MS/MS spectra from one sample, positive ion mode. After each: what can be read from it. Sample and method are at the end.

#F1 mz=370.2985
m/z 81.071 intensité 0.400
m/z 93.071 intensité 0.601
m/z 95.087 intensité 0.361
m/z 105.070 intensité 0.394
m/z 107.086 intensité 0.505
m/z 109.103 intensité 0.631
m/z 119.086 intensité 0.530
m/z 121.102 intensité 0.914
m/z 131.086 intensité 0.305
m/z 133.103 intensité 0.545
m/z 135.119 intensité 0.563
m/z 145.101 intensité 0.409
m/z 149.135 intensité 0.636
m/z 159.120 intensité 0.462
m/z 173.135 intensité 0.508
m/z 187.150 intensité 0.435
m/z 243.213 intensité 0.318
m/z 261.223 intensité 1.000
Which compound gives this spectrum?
Ion C21H40NO4+, likely [M+NH4]+ of C21H36O4; structure open. Confidence 0.94. RT 7.5 min.
Peak assignments: 81.071: C6H9+; 93.071: C7H9+; 95.087: C7H11+; 105.070: C8H9+; 107.086: C8H11+; 109.103: C8H13+; 119.086: C9H11+; 121.102: C9H13+; 131.086: C10H11+; 133.103: C10H13+; 145.101: C11H13+; 187.150: C14H19+; 243.213: C18H27+; 261.223: C18H29O+

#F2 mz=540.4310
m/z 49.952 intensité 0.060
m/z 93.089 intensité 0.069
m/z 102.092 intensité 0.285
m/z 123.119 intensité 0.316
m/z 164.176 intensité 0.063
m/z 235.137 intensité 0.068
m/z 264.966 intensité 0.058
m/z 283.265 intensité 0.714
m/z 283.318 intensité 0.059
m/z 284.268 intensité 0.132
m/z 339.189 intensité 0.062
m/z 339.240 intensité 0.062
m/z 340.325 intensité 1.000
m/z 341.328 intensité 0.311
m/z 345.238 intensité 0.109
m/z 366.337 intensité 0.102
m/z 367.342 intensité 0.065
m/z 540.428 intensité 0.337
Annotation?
Ion C31H58NO6+, likely [M+H]+ of C31H57NO6; structure open. Likely class: Fatty Acyls. Confidence 0.76. RT 7.5 min.
Structure candidates for C31H57NO6 [M+H]+, most likely first: CCCCCCCCCCCCCCCC(=O)OCCN1C(C)(C)CC(OC(=O)CCC(=O)O)CC1(C)C (in silico): 23%; something else: 77%
Peak assignments: 102.092: C5H12NO+; 283.265: C18H35O2+; 340.325: C21H42NO2+; 366.337: C23H44NO2+; 540.428: C31H58NO6+ precursor

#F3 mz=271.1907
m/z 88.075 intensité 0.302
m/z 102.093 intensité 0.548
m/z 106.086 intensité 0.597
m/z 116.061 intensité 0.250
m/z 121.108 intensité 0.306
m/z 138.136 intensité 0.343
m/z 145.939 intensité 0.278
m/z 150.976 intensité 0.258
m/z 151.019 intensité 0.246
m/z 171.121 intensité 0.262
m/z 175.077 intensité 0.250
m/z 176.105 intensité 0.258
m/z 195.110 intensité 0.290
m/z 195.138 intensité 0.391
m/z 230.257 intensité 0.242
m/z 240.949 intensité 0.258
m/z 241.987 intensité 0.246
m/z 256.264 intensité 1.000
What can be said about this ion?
By mass alone: 106.086 C4H12NO2+. RT 5.5 min.

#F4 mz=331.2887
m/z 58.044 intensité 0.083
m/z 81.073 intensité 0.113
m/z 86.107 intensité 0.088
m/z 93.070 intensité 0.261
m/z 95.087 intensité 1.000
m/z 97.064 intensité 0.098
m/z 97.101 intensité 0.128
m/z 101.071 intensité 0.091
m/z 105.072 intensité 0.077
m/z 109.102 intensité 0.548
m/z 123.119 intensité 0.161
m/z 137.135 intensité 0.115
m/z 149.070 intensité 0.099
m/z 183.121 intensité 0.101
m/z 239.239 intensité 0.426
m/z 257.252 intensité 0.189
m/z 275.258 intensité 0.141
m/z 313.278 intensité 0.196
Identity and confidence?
Mass differences fit H2O to 313.278. By mass alone: 109.102 C8H13+, 101.071 C4H9N2O+, 97.101 C7H13+, 95.087 C7H11+. RT 8.3 min.

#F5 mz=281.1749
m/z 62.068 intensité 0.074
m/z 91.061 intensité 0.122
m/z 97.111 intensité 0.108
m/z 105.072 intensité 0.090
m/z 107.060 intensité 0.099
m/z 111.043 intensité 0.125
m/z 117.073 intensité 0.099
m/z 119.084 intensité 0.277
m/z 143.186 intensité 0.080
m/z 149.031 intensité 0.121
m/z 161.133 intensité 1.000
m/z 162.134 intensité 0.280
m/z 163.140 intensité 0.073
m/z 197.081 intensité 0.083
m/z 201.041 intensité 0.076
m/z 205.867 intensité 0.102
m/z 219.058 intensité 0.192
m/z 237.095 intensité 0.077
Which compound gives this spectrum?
Ion C16H25O4+, likely [M+H]+ of C16H24O4; structure open. Some main peaks are unassigned, so the spectrum may be mixed. RT 5.7 min.

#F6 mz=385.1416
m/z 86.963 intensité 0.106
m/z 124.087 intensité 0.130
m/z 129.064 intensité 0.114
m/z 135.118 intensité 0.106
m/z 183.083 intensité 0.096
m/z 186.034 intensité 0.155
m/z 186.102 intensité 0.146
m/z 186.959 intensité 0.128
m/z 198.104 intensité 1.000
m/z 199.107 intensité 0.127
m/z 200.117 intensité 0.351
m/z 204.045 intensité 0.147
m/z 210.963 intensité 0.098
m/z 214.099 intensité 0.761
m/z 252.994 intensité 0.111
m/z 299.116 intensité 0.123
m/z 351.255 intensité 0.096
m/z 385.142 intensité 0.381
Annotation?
Tentative composition C18H21N6O2S+. This scan alone may not settle the call. Confidence 0.54. RT 4.7 min.
Peak assignments: 124.087: C6H10N3+; 135.118: C10H15+; 186.102: C11H12N3+; 200.117: C12H14N3+; 385.142: C18H21N6O2S+ precursor

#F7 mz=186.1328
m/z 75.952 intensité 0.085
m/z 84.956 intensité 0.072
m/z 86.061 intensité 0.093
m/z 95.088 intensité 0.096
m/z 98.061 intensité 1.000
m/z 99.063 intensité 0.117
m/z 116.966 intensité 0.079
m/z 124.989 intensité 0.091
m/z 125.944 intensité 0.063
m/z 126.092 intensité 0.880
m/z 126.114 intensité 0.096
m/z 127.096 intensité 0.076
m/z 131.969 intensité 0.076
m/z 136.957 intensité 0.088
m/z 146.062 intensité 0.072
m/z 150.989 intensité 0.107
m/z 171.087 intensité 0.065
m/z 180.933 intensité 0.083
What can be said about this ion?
Tentative composition C9H17N2O2+. The selected precursor is its M+1 isotope peak. Confidence 0.79. RT 1.0 min.

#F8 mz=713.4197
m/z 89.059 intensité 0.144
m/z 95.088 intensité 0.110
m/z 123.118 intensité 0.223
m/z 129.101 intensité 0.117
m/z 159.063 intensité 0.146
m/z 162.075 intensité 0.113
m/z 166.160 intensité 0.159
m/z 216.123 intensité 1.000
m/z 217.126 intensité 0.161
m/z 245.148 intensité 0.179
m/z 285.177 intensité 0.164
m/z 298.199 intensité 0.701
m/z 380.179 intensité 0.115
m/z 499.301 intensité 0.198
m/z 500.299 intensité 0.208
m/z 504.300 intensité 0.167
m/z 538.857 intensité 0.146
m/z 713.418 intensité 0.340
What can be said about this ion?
By mass alone: 166.160 C11H20N+, 123.118 C9H15+, 89.059 C4H9O2+. RT 3.7 min.

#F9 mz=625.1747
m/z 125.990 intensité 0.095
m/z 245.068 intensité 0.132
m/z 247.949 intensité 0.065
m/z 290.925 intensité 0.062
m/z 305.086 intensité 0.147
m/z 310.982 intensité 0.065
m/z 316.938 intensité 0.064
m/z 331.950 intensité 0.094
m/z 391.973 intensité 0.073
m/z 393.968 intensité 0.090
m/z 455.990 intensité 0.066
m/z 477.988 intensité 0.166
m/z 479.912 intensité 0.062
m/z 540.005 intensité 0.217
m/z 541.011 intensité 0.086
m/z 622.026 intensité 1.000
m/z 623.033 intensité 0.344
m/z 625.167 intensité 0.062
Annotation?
Tentative composition C24H34N4NaO12S+. Another ion of the same compound would help confirm this. Some main peaks are unassigned, so the spectrum may be mixed. RT 1.8 min.

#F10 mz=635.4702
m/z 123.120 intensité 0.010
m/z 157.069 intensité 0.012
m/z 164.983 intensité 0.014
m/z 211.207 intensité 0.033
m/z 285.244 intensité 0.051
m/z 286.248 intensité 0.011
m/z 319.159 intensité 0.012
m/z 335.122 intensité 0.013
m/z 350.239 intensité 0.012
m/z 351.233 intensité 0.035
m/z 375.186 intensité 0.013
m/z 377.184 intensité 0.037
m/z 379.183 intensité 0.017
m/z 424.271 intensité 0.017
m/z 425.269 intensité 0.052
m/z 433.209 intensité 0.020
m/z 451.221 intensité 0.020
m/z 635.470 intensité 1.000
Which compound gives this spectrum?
No confident match or formula. RT 7.6 min.

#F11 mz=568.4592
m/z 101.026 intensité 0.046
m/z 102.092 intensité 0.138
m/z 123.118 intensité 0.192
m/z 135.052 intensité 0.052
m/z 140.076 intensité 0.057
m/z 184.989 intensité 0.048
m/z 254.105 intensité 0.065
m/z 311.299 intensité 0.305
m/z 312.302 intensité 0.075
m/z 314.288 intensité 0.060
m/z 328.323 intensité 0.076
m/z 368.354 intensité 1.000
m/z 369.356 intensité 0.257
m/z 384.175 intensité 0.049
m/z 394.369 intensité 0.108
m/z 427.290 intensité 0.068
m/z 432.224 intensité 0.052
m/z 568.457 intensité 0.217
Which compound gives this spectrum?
Ion C33H62NO6+, likely [M+H]+ of C33H61NO6; structure open. Confidence 0.80. RT 8.0 min.
Structure candidates for C33H61NO6 [M+H]+, most likely first: CCCCCCCCCCCCCCCCCC(=O)OCCN1C(C)(C)CC(OC(=O)CCC(=O)O)CC1(C)C (in silico): 21%; something else: 79%
Peak assignments: 102.092: C5H12NO+; 123.118: C9H15+; 254.105: C12H16NO5+; 328.323: C20H42NO2+; 368.354: C23H46NO2+; 394.369: C25H48NO2+; 568.457: C33H62NO6+ precursor

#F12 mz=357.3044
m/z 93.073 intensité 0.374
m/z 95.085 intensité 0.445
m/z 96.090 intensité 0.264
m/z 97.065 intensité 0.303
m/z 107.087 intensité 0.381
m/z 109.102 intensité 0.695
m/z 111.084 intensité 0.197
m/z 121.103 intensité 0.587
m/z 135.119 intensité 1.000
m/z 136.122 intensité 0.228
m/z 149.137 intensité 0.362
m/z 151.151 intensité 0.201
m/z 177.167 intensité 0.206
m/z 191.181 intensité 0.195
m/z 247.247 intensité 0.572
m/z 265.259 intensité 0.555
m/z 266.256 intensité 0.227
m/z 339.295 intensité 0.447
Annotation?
Tentative composition C21H41O4+. This scan alone may not settle the call. Some main peaks are unassigned, so the spectrum may be mixed. RT 8.5 min.

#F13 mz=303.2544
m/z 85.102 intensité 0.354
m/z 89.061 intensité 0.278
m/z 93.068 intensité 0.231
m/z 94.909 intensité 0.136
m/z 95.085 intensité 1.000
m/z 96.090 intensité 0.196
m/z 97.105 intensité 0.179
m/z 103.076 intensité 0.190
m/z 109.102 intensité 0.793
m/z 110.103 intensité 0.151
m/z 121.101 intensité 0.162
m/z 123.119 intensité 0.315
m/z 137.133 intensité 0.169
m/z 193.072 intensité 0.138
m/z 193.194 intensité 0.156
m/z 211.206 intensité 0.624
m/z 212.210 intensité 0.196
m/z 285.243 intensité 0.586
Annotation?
Tentatively the lipid MG 14:0 (C17H34O4, [M+H]+). Confidence 0.61. RT 7.6 min.
Peak assignments: 85.102: C6H13+; 93.068: C7H9+; 95.085: C7H11+; 103.076: C5H11O2+; 109.102: C8H13+; 121.101: C9H13+; 137.133: C10H17+; 193.194: C14H25+; 211.206: C14H27O+ loss of C3H8O3; 285.243: C17H33O3+ loss of H2O

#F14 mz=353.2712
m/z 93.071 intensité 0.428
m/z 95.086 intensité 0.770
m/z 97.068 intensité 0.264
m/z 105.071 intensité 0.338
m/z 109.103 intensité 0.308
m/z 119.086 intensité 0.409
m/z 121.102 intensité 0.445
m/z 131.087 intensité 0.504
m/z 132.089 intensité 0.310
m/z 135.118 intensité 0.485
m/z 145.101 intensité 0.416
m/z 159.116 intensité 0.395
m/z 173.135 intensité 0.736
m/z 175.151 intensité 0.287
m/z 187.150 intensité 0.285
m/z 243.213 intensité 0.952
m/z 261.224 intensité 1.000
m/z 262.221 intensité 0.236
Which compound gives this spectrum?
Tentative composition C21H37O4+. Confidence 0.79. RT 7.5 min.
Peak assignments: 93.071: C7H9+; 95.086: C7H11+; 105.071: C8H9+; 109.103: C8H13+; 119.086: C9H11+; 121.102: C9H13+; 131.087: C10H11+; 135.118: C10H15+; 145.101: C11H13+; 159.116: C12H15+; 187.150: C14H19+; 243.213: C18H27+; 261.224: C18H29O+ loss of C3H8O3

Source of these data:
Organism or sample type: Homo sapiens
Acquired on: maXis
Study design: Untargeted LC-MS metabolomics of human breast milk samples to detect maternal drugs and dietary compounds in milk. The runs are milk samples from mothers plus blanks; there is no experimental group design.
Sample metadata: method: RPLC positive mode, maXis impact HD; material: breast milk
Data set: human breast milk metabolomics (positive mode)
